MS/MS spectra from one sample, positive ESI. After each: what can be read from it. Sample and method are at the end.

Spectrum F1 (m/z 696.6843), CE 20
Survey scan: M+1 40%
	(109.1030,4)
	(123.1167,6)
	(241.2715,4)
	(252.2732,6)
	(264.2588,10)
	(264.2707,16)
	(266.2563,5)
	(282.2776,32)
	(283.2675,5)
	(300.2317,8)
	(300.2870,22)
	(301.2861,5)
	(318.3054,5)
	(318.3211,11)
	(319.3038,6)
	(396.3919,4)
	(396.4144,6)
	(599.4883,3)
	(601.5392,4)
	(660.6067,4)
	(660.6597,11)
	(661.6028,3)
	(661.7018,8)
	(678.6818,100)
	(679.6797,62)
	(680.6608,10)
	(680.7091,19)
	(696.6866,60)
Tentative composition C44H90NO4+. A better scan would help confirm this. Retention time: 396 s.

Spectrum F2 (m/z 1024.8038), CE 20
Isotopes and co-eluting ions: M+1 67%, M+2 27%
	(159.0284,2)
	(237.2210,8) (C16H29O+)
	(239.2364,47) (C16H31O+)
	(240.2395,8)
	(263.2362,2)
	(313.2723,28) (C19H37O3+)
	(314.2774,5)
	(323.2589,2)
	(337.2722,17) (C21H37O3+)
	(338.2767,5)
	(397.2572,13) (C22H37O6+)
	(398.2638,3)
	(415.2682,100) (C22H39O7+)
	(416.2693,25)
	(417.2626,4)
	(575.5026,21) (C37H67O4+)
	(576.5024,8) (C36H66NO4+)
	(1024.8022,16) (C59H110NO12+ precursor)
[M+NH4]+ of C59H106O12; a weak lead is CCCCCC=CCC=CCCCCCCCC(=O)OCC(COC1OC(C(=O)O)C(O)C(O)C1OC(=O)CCCCCCCCCCCCCCC)OC(=O)CCCCCCCCCCCCCCC or something close to it. Class: Organooxygen compounds. Retention time: 386 s.
Chance of each structure for C59H106O12 [M+NH4]+: CCCCCC=CCC=CCCCCCCCC(=O)OCC(COC1OC(C(=O)O)C(O)C(O)C1OC(=O)CCCCCCCCCCCCCCC)OC(=O)CCCCCCCCCCCCCCC: 0.51; CCCCCC=CCC=CCCCCCCCC(=O)OC(COC(=O)CCCCCCCCCCCCCCC)COC1OC(C(=O)O)C(O)C(O)C1OC(=O)CCCCCCCCCCCCCCC (in silico): 0.03; other: 0.46

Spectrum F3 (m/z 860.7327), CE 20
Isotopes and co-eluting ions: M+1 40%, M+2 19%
	(109.1006,4)
	(127.0428,6)
	(135.1116,3)
	(147.1133,4)
	(161.1295,7)
	(177.1638,2)
	(229.2016,3)
	(233.2166,2)
	(261.2692,2)
	(267.2654,3)
	(287.2688,3)
	(301.2861,4)
	(316.3118,8)
	(397.3817,100) (C29H49+)
	(398.3837,20)
	(399.3918,3)
	(411.3009,3)
	(429.3167,5) (C31H41O+)
C53H98NO7+; most likely C53H94O7 as [M+NH4]+. No structure assigned. Class: Steroids and steroid derivatives. Retention time: 400 s.
Chance of each structure for C53H94O7 [M+NH4]+: CCCCCCCCCCCCCCCCCC(=O)OCC1OC(OC2CCC3(C)C(=CCC4C3CCC3(C)C(C(C)CCC(CC)C(C)C)CCC43)C2)C(O)C(O)C1O: 0.30; CCCCCCCCCCCCCCCCCC(=O)OC1C(CO)OC(OC2CCC3(C)C(=CCC4C3CCC3(C)C(C(C)CCC(CC)C(C)C)CCC43)C2)C(O)C1O (in silico): 0.03; other: 0.67

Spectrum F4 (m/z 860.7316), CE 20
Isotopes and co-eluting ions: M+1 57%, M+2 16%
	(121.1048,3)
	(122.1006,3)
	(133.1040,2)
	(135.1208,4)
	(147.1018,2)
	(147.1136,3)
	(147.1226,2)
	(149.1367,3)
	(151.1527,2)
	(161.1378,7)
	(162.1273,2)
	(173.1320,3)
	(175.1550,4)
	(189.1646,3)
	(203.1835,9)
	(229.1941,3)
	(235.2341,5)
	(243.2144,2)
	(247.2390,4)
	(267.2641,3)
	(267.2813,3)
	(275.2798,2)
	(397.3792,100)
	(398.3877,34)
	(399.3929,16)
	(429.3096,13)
Ion formula C53H98NO7+; adduct and structure open. A better scan would help confirm this. Retention time: 399 s.

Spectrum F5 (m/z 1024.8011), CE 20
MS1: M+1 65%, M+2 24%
	(143.0313,3)
	(155.0240,2)
	(159.0291,3)
	(237.2176,6)
	(239.2357,47) (C16H31O+)
	(240.2401,6)
	(263.2378,4) (C18H31O+)
	(313.2698,22)
	(314.2748,4)
	(323.2554,2)
	(337.2704,19)
	(338.2712,2)
	(397.2555,10)
	(398.2600,2)
	(415.2675,100) (C22H39O7+)
	(416.2716,24)
	(575.5026,17) (C37H67O4+)
	(576.5032,6)
	(1024.7959,18) (C59H110NO12+ precursor)
[M+NH4]+ of C59H106O12; a weak lead is CCCCCC=CCC=CCCCCCCCC(=O)OCC(COC1OC(C(=O)O)C(O)C(O)C1OC(=O)CCCCCCCCCCCCCCC)OC(=O)CCCCCCCCCCCCCCC or something close to it. Retention time: 387 s.
Chance of each structure for C59H106O12 [M+NH4]+: CCCCCC=CCC=CCCCCCCCC(=O)OCC(COC1OC(C(=O)O)C(O)C(O)C1OC(=O)CCCCCCCCCCCCCCC)OC(=O)CCCCCCCCCCCCCCC: 0.51; CCCCCC=CCC=CCCCCCCCC(=O)OC(COC(=O)CCCCCCCCCCCCCCC)COC1OC(C(=O)O)C(O)C(O)C1OC(=O)CCCCCCCCCCCCCCC (in silico): 0.03; other: 0.46

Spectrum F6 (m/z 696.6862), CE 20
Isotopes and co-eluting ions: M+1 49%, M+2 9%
	(139.1112,5) (C9H15O+)
	(252.2552,11)
	(264.2383,5)
	(264.2704,47) (C18H34N+)
	(265.2583,5)
	(265.2695,5)
	(270.2910,7)
	(282.2654,20)
	(282.2802,32) (C18H36NO+)
	(283.2867,5)
	(300.2773,22)
	(300.2917,10) (C18H38NO2+)
	(301.3056,4)
	(318.2841,5)
	(318.3017,13) (C18H40NO3+)
	(396.4212,9) (C26H54NO+)
	(488.5385,4)
	(660.6409,9)
	(660.6776,6)
	(661.6435,8)
	(661.6892,7)
	(665.6691,9)
	(678.6733,100) (C44H88NO3+ (H2O lost))
	(679.6678,20)
	(679.6993,20)
	(680.6746,7)
	(680.7042,7)
	(696.6834,68) (C44H90NO4+ precursor)
A weak lead: Cer 44:0;O3, C44H89NO4, [M+H]+. Retention time: 396 s.

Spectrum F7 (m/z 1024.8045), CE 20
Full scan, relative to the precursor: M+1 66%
	(123.1144,2)
	(137.1345,3)
	(141.0174,3)
	(159.0315,2)
	(237.2212,4) (C16H29O+)
	(239.2356,33) (C16H31O+)
	(240.2367,8)
	(313.2718,23) (C19H37O3+)
	(314.2772,6)
	(337.2520,2)
	(337.2729,11) (C21H37O3+)
	(339.2942,3)
	(397.2585,7) (C22H37O6+)
	(415.2677,100) (C22H39O7+)
	(416.2716,20)
	(526.1838,7)
	(575.5007,17) (C37H67O4+)
	(576.5080,8)
	(577.5199,4) (C37H69O4+)
	(1024.8143,18) (C59H110NO12+ precursor)
[M+NH4]+ of C59H106O12; a weak lead is CCCCCC=CCC=CCCCCCCCC(=O)OCC(COC1OC(C(=O)O)C(O)C(O)C1OC(=O)CCCCCCCCCCCCCCC)OC(=O)CCCCCCCCCCCCCCC or something close to it. Class: Organooxygen compounds. Retention time: 389 s.
Chance of each structure for C59H106O12 [M+NH4]+: CCCCCC=CCC=CCCCCCCCC(=O)OCC(COC1OC(C(=O)O)C(O)C(O)C1OC(=O)CCCCCCCCCCCCCCC)OC(=O)CCCCCCCCCCCCCCC: 0.50; CCCCCC=CCC=CCCCCCCCC(=O)OC(COC(=O)CCCCCCCCCCCCCCC)COC1OC(C(=O)O)C(O)C(O)C1OC(=O)CCCCCCCCCCCCCCC (in silico): 0.03; other: 0.47

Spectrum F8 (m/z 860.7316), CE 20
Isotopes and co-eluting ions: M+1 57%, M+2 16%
	(109.1054,4)
	(149.1249,4)
	(151.1457,2)
	(161.1310,3)
	(175.1481,3)
	(188.1418,3)
	(189.1629,4)
	(203.1751,2)
	(217.1904,2)
	(229.1998,2)
	(243.2207,2)
	(244.2104,2)
	(287.2725,4) (C21H35+)
	(299.2850,4)
	(315.2935,3)
	(397.3821,100) (C29H49+)
	(397.4844,8)
	(398.3863,30)
	(399.3749,2)
	(399.3899,2)
	(429.3141,4) (C31H41O+)
	(429.3333,3)
C53H98NO7+; most likely C53H94O7 as [M+NH4]+. No structure assigned. Class: Steroids and steroid derivatives. Retention time: 399 s.
Chance of each structure for C53H94O7 [M+NH4]+: CCCCCCCCCCCCCCCCCC(=O)OCC1OC(OC2CCC3(C)C(=CCC4C3CCC3(C)C(C(C)CCC(CC)C(C)C)CCC43)C2)C(O)C(O)C1O: 0.30; CCCCCCCCCCCCCCCCCC(=O)OC1C(CO)OC(OC2CCC3(C)C(=CCC4C3CCC3(C)C(C(C)CCC(CC)C(C)C)CCC43)C2)C(O)C1O (in silico): 0.03; other: 0.67

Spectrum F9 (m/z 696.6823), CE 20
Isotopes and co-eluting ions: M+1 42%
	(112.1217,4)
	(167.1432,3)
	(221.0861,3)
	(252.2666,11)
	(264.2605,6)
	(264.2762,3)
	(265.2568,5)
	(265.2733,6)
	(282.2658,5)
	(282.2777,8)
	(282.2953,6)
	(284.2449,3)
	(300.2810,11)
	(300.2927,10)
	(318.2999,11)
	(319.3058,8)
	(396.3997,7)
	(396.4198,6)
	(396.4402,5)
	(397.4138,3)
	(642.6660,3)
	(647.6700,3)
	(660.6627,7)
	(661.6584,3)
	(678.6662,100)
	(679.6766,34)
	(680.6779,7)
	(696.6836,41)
Tentative composition C44H90NO4+. Retention time: 397 s.

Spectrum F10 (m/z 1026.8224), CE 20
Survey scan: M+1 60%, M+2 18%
	(109.0988,3)
	(109.1063,2)
	(143.0341,12) (C6H7O4+)
	(233.2827,5)
	(237.2129,2)
	(237.2260,4)
	(239.2260,16)
	(239.2368,34) (C16H31O+)
	(240.2217,4)
	(240.2444,6)
	(265.2538,2)
	(313.2768,9)
	(314.2800,3)
	(339.2906,13) (C21H39O3+)
	(340.2900,2)
	(397.2533,10) (C29H33O+)
	(398.2657,3)
	(415.2660,100) (C29H35O2+)
	(416.2741,14)
	(577.4949,3)
	(577.5219,21) (C37H69O4+)
	(578.5135,3)
	(578.5419,5)
	(595.5367,3)
	(1026.8169,7) (C59H112NO12+ precursor)
Tentative composition C59H112NO12+. Retention time: 399 s.
Chance of each structure for C59H108O12 [M+NH4]+: CCCCCCCCC=CCCCCCCCC(=O)OCC(COC1OC(C(=O)O)C(O)C(O)C1OC(=O)CCCCCCCCCCCCCCC)OC(=O)CCCCCCCCCCCCCCC: 0.48; other: 0.52

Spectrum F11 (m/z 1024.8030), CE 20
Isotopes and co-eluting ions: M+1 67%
	(123.1164,3)
	(143.0305,4)
	(237.2255,6)
	(239.2358,44) (C16H31O+)
	(240.2380,5)
	(255.2268,2)
	(263.2389,2)
	(313.2703,16)
	(313.2854,6)
	(314.2823,4)
	(323.2533,3)
	(337.2733,15) (C21H37O3+)
	(338.2797,5)
	(397.2545,8) (C29H33O+)
	(415.2696,100) (C22H39O7+)
	(416.2704,20)
	(417.2716,4)
	(575.4926,8)
	(575.5142,7)
	(576.4832,4)
	(576.5078,8)
	(577.5228,2)
	(1024.8080,12) (C59H110NO12+ precursor)
[M+NH4]+ of C59H106O12; a weak lead is CCCCCC=CCC=CCCCCCCCC(=O)OCC(COC1OC(C(=O)O)C(O)C(O)C1OC(=O)CCCCCCCCCCCCCCC)OC(=O)CCCCCCCCCCCCCCC or something close to it. Class: Organooxygen compounds. Retention time: 388 s.
Chance of each structure for C59H106O12 [M+NH4]+: CCCCCC=CCC=CCCCCCCCC(=O)OCC(COC1OC(C(=O)O)C(O)C(O)C1OC(=O)CCCCCCCCCCCCCCC)OC(=O)CCCCCCCCCCCCCCC: 0.50; CCCCCC=CCC=CCCCCCCCC(=O)OC(COC(=O)CCCCCCCCCCCCCCC)COC1OC(C(=O)O)C(O)C(O)C1OC(=O)CCCCCCCCCCCCCCC (in silico): 0.03; other: 0.47

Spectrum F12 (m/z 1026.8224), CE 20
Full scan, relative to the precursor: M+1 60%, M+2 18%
	(109.1027,3)
	(125.1311,4)
	(143.0377,2)
	(237.2079,10)
	(237.2188,15)
	(237.2348,2)
	(239.2155,4)
	(239.2364,51) (C16H31O+)
	(239.2597,2)
	(240.2378,11)
	(240.2496,3)
	(313.2693,37)
	(314.2766,3)
	(339.2876,26) (C21H39O3+)
	(339.3063,8) (C25H39+)
	(397.2534,2)
	(398.2790,3)
	(415.2694,100) (C22H39O7+)
	(415.3486,3)
	(416.1964,3)
	(416.2711,29)
	(417.2593,2)
	(577.5019,8) (C33H69O7+)
	(577.5219,25) (C37H69O4+)
	(578.5173,6) (C36H68NO4+)
	(595.5196,2)
	(711.6630,4)
	(753.5389,5)
Tentative composition C59H112NO12+. Retention time: 400 s.
Chance of each structure for C59H108O12 [M+NH4]+: CCCCCCCCC=CCCCCCCCC(=O)OCC(COC1OC(C(=O)O)C(O)C(O)C1OC(=O)CCCCCCCCCCCCCCC)OC(=O)CCCCCCCCCCCCCCC: 0.48; other: 0.52

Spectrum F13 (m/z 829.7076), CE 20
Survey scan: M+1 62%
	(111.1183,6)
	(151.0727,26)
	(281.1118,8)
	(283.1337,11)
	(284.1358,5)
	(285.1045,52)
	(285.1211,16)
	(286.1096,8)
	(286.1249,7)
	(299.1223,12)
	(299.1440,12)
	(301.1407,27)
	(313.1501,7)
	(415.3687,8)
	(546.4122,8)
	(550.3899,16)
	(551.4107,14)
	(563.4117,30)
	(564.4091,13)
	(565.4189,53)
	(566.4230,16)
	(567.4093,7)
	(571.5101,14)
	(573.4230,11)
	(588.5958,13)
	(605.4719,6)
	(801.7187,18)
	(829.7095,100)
Precursor loses CO to 801.7187. Retention time: 394 s.

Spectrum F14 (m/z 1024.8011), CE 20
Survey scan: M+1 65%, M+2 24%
	(237.2209,7) (C16H29O+)
	(239.2360,45) (C16H31O+)
	(240.2402,7)
	(263.2332,2)
	(313.2731,24) (C19H37O3+)
	(314.2763,4)
	(323.2596,5) (C20H35O3+)
	(337.2731,16) (C21H37O3+)
	(338.2621,2)
	(338.2823,2)
	(397.2590,10) (C22H37O6+)
	(415.2663,100) (C22H39O7+)
	(416.2697,23)
	(575.5018,17) (C37H67O4+)
	(576.5106,7)
	(1024.8053,13) (C59H110NO12+ precursor)
[M+NH4]+ of C59H106O12; a weak lead is CCCCCC=CCC=CCCCCCCCC(=O)OCC(COC1OC(C(=O)O)C(O)C(O)C1OC(=O)CCCCCCCCCCCCCCC)OC(=O)CCCCCCCCCCCCCCC or something close to it. Class: Organooxygen compounds. Retention time: 387 s.
Chance of each structure for C59H106O12 [M+NH4]+: CCCCCC=CCC=CCCCCCCCC(=O)OCC(COC1OC(C(=O)O)C(O)C(O)C1OC(=O)CCCCCCCCCCCCCCC)OC(=O)CCCCCCCCCCCCCCC: 0.51; CCCCCC=CCC=CCCCCCCCC(=O)OC(COC(=O)CCCCCCCCCCCCCCC)COC1OC(C(=O)O)C(O)C(O)C1OC(=O)CCCCCCCCCCCCCCC (in silico): 0.03; other: 0.46

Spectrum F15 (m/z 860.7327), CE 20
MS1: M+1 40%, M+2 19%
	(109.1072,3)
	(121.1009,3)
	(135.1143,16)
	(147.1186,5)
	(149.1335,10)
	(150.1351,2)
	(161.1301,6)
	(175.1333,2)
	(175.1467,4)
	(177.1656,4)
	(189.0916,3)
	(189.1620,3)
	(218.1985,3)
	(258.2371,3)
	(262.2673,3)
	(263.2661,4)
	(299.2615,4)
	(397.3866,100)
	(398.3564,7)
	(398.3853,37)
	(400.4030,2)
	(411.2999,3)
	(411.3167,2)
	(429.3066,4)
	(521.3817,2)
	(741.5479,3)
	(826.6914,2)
Ion formula C53H98NO7+; adduct and structure open. Retention time: 400 s.

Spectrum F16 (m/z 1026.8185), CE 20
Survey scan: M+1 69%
	(123.1148,4)
	(237.2224,4)
	(239.2349,40)
	(240.2398,3)
	(313.2673,24)
	(314.2698,6)
	(339.2674,7) (C24H35O+)
	(339.2886,11) (C21H39O3+)
	(340.2954,7)
	(397.2576,10) (C22H37O6+)
	(415.2661,100) (C29H35O2+)
	(416.2552,5)
	(416.2717,16)
	(416.2895,4)
	(577.4894,2)
	(577.5204,14) (C37H69O4+)
	(578.5364,6)
Tentative composition C59H112NO12+. Retention time: 400 s.
Chance of each structure for C59H108O12 [M+NH4]+: CCCCCCCCC=CCCCCCCCC(=O)OCC(COC1OC(C(=O)O)C(O)C(O)C1OC(=O)CCCCCCCCCCCCCCC)OC(=O)CCCCCCCCCCCCCCC: 0.48; other: 0.52

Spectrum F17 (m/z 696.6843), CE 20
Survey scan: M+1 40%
	(147.1645,9)
	(149.1295,3)
	(202.9961,3)
	(252.2762,3)
	(264.2633,18)
	(264.2775,6)
	(265.2576,15)
	(270.2722,4)
	(282.2778,25) (C18H36NO+)
	(283.2928,7)
	(300.2747,25)
	(300.2917,26) (C18H38NO2+)
	(301.2966,4)
	(318.2962,14)
	(396.4274,7)
	(397.4020,5) (C26H53O2+)
	(397.4212,4)
	(468.4267,3)
	(659.6288,3)
	(660.6430,4)
	(660.6702,8)
	(660.6960,8)
	(661.6515,4) (C44H85O3+ (H2O + NH3 lost))
	(678.6783,100) (C44H88NO3+ (H2O lost))
	(679.6732,47)
	(680.6560,2)
	(680.6838,5)
	(696.6818,17) (C44H90NO4+ precursor)
C44H90NO4+; most likely C44H89NO4 as [M+H]+. No structure assigned. A better scan would help confirm this. Retention time: 396 s.

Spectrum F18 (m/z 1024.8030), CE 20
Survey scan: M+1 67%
	(143.0339,2)
	(237.2095,3)
	(237.2245,5)
	(239.2363,44) (C16H31O+)
	(240.2410,7)
	(313.2734,26) (C19H37O3+)
	(314.2739,5)
	(323.2649,3)
	(337.2736,15) (C21H37O3+)
	(338.2711,5) (C20H36NO3+)
	(397.2578,10) (C22H37O6+)
	(398.2596,3)
	(415.2683,100) (C22H39O7+)
	(416.2722,26)
	(575.4937,13) (C36H65NO4+•)
	(575.5172,7)
	(576.5073,9)
	(577.5079,3)
	(1024.8086,12) (C59H110NO12+ precursor)
[M+NH4]+ of C59H106O12; a weak lead is CCCCCC=CCC=CCCCCCCCC(=O)OCC(COC1OC(C(=O)O)C(O)C(O)C1OC(=O)CCCCCCCCCCCCCCC)OC(=O)CCCCCCCCCCCCCCC or something close to it. Retention time: 387 s.
Chance of each structure for C59H106O12 [M+NH4]+: CCCCCC=CCC=CCCCCCCCC(=O)OCC(COC1OC(C(=O)O)C(O)C(O)C1OC(=O)CCCCCCCCCCCCCCC)OC(=O)CCCCCCCCCCCCCCC: 0.51; CCCCCC=CCC=CCCCCCCCC(=O)OC(COC(=O)CCCCCCCCCCCCCCC)COC1OC(C(=O)O)C(O)C(O)C1OC(=O)CCCCCCCCCCCCCCC (in silico): 0.03; other: 0.46

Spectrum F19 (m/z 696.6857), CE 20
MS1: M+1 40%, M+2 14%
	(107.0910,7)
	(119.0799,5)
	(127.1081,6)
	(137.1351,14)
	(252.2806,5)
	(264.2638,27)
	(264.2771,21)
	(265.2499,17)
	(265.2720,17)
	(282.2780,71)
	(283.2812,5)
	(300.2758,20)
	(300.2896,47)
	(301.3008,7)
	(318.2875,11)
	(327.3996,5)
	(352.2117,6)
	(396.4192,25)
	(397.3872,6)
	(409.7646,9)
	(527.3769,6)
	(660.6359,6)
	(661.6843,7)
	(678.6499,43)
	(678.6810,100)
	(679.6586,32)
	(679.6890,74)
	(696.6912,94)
Tentative composition C44H90NO4+. A better scan would help confirm this. Retention time: 397 s.

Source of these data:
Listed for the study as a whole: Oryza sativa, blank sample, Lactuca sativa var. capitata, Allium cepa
Instrument: Waters Xevo G2 Q-Tof
This injection: tissue: leaf, stem; organism: Zingiber officinale
Title: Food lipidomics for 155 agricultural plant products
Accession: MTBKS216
